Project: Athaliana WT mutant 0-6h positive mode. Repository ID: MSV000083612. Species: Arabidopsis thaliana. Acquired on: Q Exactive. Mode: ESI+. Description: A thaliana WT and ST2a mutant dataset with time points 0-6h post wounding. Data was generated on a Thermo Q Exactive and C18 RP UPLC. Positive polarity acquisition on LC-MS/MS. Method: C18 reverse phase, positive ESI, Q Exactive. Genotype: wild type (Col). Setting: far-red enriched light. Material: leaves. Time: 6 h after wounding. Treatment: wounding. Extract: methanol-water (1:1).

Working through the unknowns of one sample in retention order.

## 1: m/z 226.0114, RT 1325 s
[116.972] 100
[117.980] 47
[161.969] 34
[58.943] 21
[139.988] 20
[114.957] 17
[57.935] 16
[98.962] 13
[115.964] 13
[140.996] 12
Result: Reads as inorganic or metal-containing ion.

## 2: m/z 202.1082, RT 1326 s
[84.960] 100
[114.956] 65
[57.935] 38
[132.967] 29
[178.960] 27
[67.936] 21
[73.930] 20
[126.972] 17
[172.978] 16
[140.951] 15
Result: Ion formula C10H12N5+; adduct and structure open. A better scan would help confirm this. Some main peaks are unassigned, so the spectrum may be mixed.

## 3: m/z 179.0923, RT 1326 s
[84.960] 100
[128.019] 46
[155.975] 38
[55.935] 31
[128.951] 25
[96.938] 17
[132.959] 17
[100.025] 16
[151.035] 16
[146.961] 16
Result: Ion formula C8H11N4O+; adduct and structure open. A better scan would help confirm this. Some main peaks are unassigned, so the spectrum may be mixed.
